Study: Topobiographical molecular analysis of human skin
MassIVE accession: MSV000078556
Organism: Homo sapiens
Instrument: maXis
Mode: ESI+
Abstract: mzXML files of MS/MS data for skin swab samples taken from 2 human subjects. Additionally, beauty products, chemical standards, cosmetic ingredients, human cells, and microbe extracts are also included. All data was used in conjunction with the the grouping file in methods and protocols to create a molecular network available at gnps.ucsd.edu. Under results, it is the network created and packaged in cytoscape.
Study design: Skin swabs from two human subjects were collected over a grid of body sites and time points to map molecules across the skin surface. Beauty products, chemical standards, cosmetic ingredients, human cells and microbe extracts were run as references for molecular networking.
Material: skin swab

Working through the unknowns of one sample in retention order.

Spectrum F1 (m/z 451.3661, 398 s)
102.066,13%
113.132,13% C8H17+
133.086,100%
155.097,12%
166.089,21%
169.194,17% C12H25+
177.112,83%
183.211,13% C13H27+
210.116,21%
221.138,16%
239.153,12%
257.246,29% C16H33O2+
283.175,36% C12H27O7+
333.200,12%
340.708,23%
351.200,31%
351.705,22%
451.361,34% C24H51O7+ (precursor)
Annotation?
Likely formula C24H50O7 ([M+H]+, ion C24H51O7+). Class: Organooxygen compounds. Confidence 0.75.
Structure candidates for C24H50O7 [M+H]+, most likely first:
- Hexaethylene glycol monododecyl ether, CCCCCCCCCCCCOCCOCCOCCOCCOCCOCCO 38%
- CCCCCCCCCCCCC(O)COCCOCCOCCOCCOCCO 6%
- CCCCCCCCOCCOCCOCCOCCOCCOCCCCCCO 4%
- CCCCCCCC(CCCC)OCCOCCOCCOCCOCCOCCO 4%
- not listed 48%

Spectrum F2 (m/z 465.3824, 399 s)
133.085,25%
177.111,20%
178.118,3%
188.099,3%
195.125,9%
213.219,7% C14H29O+
221.135,4%
239.152,4%
257.249,9%
258.249,6%
265.164,3%
283.176,37% C12H27O7+
301.272,12% C18H37O3+
316.294,3%
337.114,4%
407.336,4%
451.362,100% C24H51O7+ (CH2 lost)
452.366,5%
What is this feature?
Tentative composition C25H53O7+. This scan alone may not settle the call. Confidence 0.59.
Structure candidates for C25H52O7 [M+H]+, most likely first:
- CCCCCCCCCCCCCOCCOCCOCCOCCOCCOCCO 19%
- CCCCCCCCC(CCCC)OCCOCCOCCOCCOCCOCCO 5%
- CCCCCCCC(CCCCC)OCCOCCOCCOCCOCCOCCO 4%
- CCCCCCC(CCCCC)COCCOCCOCCOCCOCCOCCO 3%
- CC(C)CCCCCCCCCCOCCOCCOCCOCCOCCOCCO 3%
- not listed 66%

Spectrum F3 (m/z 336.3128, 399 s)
105.029,9%
107.070,8% C4H11O3+
109.102,8% C8H13+
133.087,37%
134.091,8%
151.097,100% C6H15O4+
152.102,8%
153.105,8%
169.190,14%
176.193,8%
213.223,8%
214.881,8%
257.250,21%
271.144,8%
291.119,9%
313.072,8%
319.284,59% C18H39O4+ (NH3 lost)
320.292,20%
Best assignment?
[M+NH4]+ of C18H38O4; a weak lead is Triethylene Glycol Monododecyl Ether, CCCCCCCCCCCCOCCOCCOCCO or something close to it. Class: Organooxygen compounds. This scan alone may not settle the call. Confidence 0.69.
Structure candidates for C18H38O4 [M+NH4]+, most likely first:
- Triethylene Glycol Monododecyl Ether, CCCCCCCCCCCCOCCOCCOCCO 69%
- not listed 31%

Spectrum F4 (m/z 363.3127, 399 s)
100.120,8%
107.068,13% C4H11O3+
113.132,8% C8H17+
133.086,68%
134.088,8%
151.096,11% C6H15O4+
163.076,8%
164.078,10%
169.194,13% C12H25+
177.114,11%
179.113,9%
195.122,100% C8H19O5+
196.127,8%
257.248,18% C16H33O2+
258.251,14%
259.096,11%
325.893,9%
363.309,29% C20H43O5+ (precursor)
Identity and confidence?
[M+H]+ of C20H42O5; a weak lead is 3,6,9,12-Tetraoxatetracosan-1-ol, CCCCCCCCCCCCOCCOCCOCCOCCO or something close to it. Class: Organooxygen compounds. Confidence 0.55.
Structure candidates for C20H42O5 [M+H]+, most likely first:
- 3,6,9,12-Tetraoxatetracosan-1-ol, CCCCCCCCCCCCOCCOCCOCCOCCO 55%
- 2-[2-[2-[2-(3-methylundecoxy)ethoxy]ethoxy]ethoxy]ethanol, CCCCCCCCC(C)CCOCCOCCOCCOCCO 4%
- 2-[2-[2-[2-(5-methylundecoxy)ethoxy]ethoxy]ethoxy]ethanol, CCCCCCC(C)CCCCOCCOCCOCCOCCO 4%
- not listed 37%

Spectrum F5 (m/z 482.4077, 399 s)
127.152,7%
133.086,32%
134.089,5%
135.091,4%
177.111,15%
183.218,6%
196.124,7%
199.122,5%
221.137,10%
283.175,66% C12H27O7+
284.177,9%
306.170,5%
384.735,7%
421.352,6% C23H49O6+ (C2H7NO lost)
465.378,100% C25H53O7+ (NH3 lost)
466.380,22%
467.378,5%
482.405,39% C25H56NO7+ (precursor)
What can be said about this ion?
Likely formula C25H52O7 ([M+NH4]+, ion C25H56NO7+). Class: Organooxygen compounds. Confidence 0.85.
Structure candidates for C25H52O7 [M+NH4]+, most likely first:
- CCCCCCCCCCCCCOCCOCCOCCOCCOCCOCCO 33%
- CC(C)CCCCCCCCCCOCCOCCOCCOCCOCCOCCO 15%
- not listed 52%

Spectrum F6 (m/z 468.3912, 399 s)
133.085,42%
177.112,23%
199.128,14%
221.137,25%
239.148,14% C10H23O6+
243.150,17%
257.245,15% C16H33O2+
265.157,20%
283.173,36% C12H27O7+
284.177,21%
301.272,15%
362.222,20%
363.227,14%
363.312,17%
371.241,15%
451.363,100% C24H51O7+ (NH3 lost)
452.366,31%
468.388,33% C24H54NO7+ (precursor)
Identity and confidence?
Tentative composition C24H54NO7+. Confidence 0.66.
Structure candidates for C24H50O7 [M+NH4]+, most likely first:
- Hexaethylene glycol monododecyl ether, CCCCCCCCCCCCOCCOCCOCCOCCOCCOCCO 48%
- not listed 52%

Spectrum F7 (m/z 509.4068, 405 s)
127.147,11% C9H19+
131.069,12% C6H11O3+
133.085,81%
177.114,56%
183.210,22% C13H27+
221.140,29%
227.236,18% C15H31O+
228.239,10%
239.154,12%
265.165,19% C12H25O6+
271.259,16% C17H35O2+
283.173,15% C12H27O7+
309.185,16% C14H29O7+
315.287,23% C19H39O3+
327.200,100% C14H31O8+
328.204,21%
465.372,15% C25H53O7+ (C2H4O lost)
509.401,72% C27H57O8+ (precursor)
What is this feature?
Likely formula C27H56O8 ([M+H]+, ion C27H57O8+). This scan alone may not settle the call. Confidence 0.81.
Structure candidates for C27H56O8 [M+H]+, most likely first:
- CCCCCCCCCCCCCOCCOCCOCCOCCOCCOCCOCCO 22%
- CC(C)CCCCCCCCCCOCCOCCOCCOCCOCCOCCOCCO 9%
- not listed 69%

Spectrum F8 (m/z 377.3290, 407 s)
89.061,8%
97.102,5% C7H13+
121.103,5%
124.079,7%
125.140,5%
127.148,13% C9H19+
133.085,51%
134.089,17%
145.077,5%
151.094,14% C6H15O4+
177.111,10%
183.207,7%
188.105,5%
195.122,100% C8H19O5+
196.126,10%
315.285,5% C19H39O3+ (C2H6O2 lost)
362.228,5%
377.324,29% C21H45O5+ (precursor)
What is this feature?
[M+H]+ of C21H44O5; a weak lead is 2-[2-[2-(2-tridecoxyethoxy)ethoxy]ethoxy]ethanol, CCCCCCCCCCCCCOCCOCCOCCOCCO or something close to it. Class: Organooxygen compounds. Confidence 0.52.
Structure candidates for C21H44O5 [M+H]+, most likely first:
- 2-[2-[2-(2-tridecoxyethoxy)ethoxy]ethoxy]ethanol, CCCCCCCCCCCCCOCCOCCOCCOCCO 52%
- not listed 48%

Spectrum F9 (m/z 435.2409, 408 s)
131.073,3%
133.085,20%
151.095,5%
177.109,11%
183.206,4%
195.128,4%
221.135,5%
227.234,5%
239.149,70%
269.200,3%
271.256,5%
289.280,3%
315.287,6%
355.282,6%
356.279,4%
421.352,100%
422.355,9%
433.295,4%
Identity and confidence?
Tentative composition C19H40NaO7S+. This scan alone may not settle the call. Some main peaks are unassigned, so the spectrum may be mixed.

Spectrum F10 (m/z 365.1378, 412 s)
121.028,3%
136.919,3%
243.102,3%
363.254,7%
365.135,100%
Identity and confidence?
Tentative composition C20H22NaO5+. This ion alone may not settle the call.

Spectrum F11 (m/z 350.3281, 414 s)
107.069,3%
107.087,3%
119.084,11% C9H11+
133.086,13%
151.096,100% C6H15O4+
152.097,2%
183.214,5%
201.116,3%
224.126,4%
229.194,3%
271.265,3%
291.838,3%
316.872,3%
331.262,3%
333.298,18% C19H41O4+ (NH3 lost)
334.304,5%
What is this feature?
[M+NH4]+ of C19H40O4; a weak lead is 2-[2-(2-tridecoxyethoxy)ethoxy]ethanol, CCCCCCCCCCCCCOCCOCCOCCO or something close to it. Class: Organooxygen compounds. Confidence 0.51.
Structure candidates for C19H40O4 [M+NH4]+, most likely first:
- 2-[2-(2-tridecoxyethoxy)ethoxy]ethanol, CCCCCCCCCCCCCOCCOCCOCCO 22%
- not listed 78%

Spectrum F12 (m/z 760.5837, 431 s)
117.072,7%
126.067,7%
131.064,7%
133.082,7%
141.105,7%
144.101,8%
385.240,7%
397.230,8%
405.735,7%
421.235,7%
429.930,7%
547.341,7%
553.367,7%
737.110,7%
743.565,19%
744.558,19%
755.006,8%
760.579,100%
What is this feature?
Tentative composition C38H82NO13+. This scan alone may not settle the call.

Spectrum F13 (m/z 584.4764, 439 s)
133.088,22%
141.164,8% C10H21+
175.098,8%
177.112,15% C8H17O4+
179.116,9%
222.149,15% C13H20NO2+
225.116,7%
283.261,10% C18H35O2+
287.288,8%
329.302,10%
371.225,31% C16H35O9+
373.331,9%
461.378,7%
567.446,82% C30H63O9+ (NH3 lost)
568.448,32%
569.451,10%
579.906,7%
584.472,100% C30H66NO9+ (precursor)
Identity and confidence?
Composition C30H66NO9+; not identified further. Class: Organooxygen compounds. This scan alone may not settle the call. Confidence 0.92.

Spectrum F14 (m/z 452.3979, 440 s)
107.068,5% C4H11O3+
133.088,11%
151.095,12% C6H15O4+
177.111,11%
218.207,6%
239.149,52% C10H23O6+
240.157,13%
285.280,6%
329.301,22%
366.143,6%
370.294,6%
394.852,6%
407.327,6%
411.208,6%
435.368,100% C24H51O6+ (NH3 lost)
436.370,40%
437.367,15%
452.392,8% C24H54NO6+ (precursor)
What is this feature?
Likely formula C24H50O6 ([M+NH4]+, ion C24H54NO6+). This scan alone may not settle the call. Confidence 0.79.
Structure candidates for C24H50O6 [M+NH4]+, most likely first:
- CCCCCCCCCCCCCCOCCOCCOCCOCCOCCO 38%
- not listed 62%

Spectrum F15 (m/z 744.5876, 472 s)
111.118,6% C8H15+
115.116,6%
116.115,9%
133.087,13% C6H13O3+
173.154,13% C10H21O2+
174.153,10%
177.108,7%
186.125,6% C13H16N+
231.196,8% C13H27O3+
233.172,8% C12H25O4+
235.165,7%
291.231,6% C19H31O2+
330.243,6% C21H32NO2+
357.329,7%
727.556,28% C38H79O12+ (NH3 lost)
728.554,19% C37H78NO12+ (CH4 lost)
740.715,6%
744.581,100% C38H82NO12+ (precursor)
Annotation?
Tentative composition C38H82NO12+. This scan alone may not settle the call. Confidence 0.85.

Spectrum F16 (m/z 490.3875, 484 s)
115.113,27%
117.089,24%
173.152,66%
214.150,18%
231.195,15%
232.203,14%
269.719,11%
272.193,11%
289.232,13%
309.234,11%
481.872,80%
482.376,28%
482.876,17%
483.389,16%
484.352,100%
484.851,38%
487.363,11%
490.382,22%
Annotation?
Tentative composition C30H52NO4+. This scan alone may not settle the call. Some main peaks are unassigned, so the spectrum may be mixed.

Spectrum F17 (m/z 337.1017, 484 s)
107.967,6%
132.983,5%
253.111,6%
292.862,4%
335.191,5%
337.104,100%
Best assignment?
Composition C18H18NaO5+; not identified further. This ion alone may not settle the call.

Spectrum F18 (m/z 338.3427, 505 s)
97.100,30% C7H13+
111.120,26%
128.106,25% C7H14NO+
142.127,26%
159.946,26%
162.907,30%
167.177,26% C12H23+
184.169,26% C11H22NO+
185.017,27%
199.181,26%
212.202,25%
226.209,27%
237.221,26% C16H29O+
242.245,30% C15H32NO+ (C7H12 lost)
268.261,25% C17H34NO+ (C5H10 lost)
269.275,26%
321.310,79% C22H41O+ (NH3 lost)
338.342,100% C22H44NO+ (precursor)
Annotation?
Tentatively the lipid FA 22:1 amide (C22H43NO, [M+H]+). Confidence 0.60.

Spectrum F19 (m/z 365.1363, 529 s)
145.029,3% C9H5O2+
184.893,3%
226.936,3%
243.098,8%
277.205,3%
365.137,100% C20H22NaO5+ (precursor)
What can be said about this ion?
Tentative composition C20H22NaO5+. Confidence 0.83.

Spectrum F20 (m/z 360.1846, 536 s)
91.053,6% C7H7+
105.033,36% C7H5O+
106.034,6%
107.968,6%
109.993,6%
149.062,5%
163.074,100% C10H11O2+
164.076,15%
165.082,4%
226.951,5%
Annotation?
[M+NH4]+ of C20H22O5; probably Di(propylene glycol) dibenzoate, CC(COCC(C)OC(=O)c1ccccc1)OC(=O)c1ccccc1 or a near isomer. Class: Benzene and substituted derivatives. Confidence 0.82.
Structure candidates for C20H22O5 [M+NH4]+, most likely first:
- Di(propylene glycol) dibenzoate, CC(COCC(C)OC(=O)c1ccccc1)OC(=O)c1ccccc1 34%
- 2-(2-benzoyloxypropoxy)propyl benzoate, CC(COC(=O)c1ccccc1)OCC(C)OC(=O)c1ccccc1 14%
- 2-(1-benzoyloxypropan-2-yloxy)propyl benzoate, CC(COC(=O)c1ccccc1)OC(C)COC(=O)c1ccccc1 6%
- 3-(3-benzoyloxypropoxy)propyl benzoate, O=C(OCCCOCCCOC(=O)c1ccccc1)c1ccccc1 4%
- not listed 42%

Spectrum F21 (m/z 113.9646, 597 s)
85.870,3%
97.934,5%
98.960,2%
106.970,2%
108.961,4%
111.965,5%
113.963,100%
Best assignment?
Likely inorganic or metal-containing ion. This scan alone may not settle the call. Confidence 0.56.

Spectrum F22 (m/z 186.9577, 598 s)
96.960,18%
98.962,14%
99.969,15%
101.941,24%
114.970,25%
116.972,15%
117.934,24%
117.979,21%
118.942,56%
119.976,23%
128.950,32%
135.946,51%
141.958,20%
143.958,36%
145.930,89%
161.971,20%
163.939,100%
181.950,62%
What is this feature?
Likely inorganic or metal-containing ion. This scan alone may not settle the call. Confidence 0.72.

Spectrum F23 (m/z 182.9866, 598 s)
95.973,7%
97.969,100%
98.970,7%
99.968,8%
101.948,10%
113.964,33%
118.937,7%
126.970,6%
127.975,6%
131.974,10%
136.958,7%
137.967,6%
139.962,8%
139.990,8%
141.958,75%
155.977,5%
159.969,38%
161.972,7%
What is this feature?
Likely inorganic or metal-containing ion. Confidence 0.80.
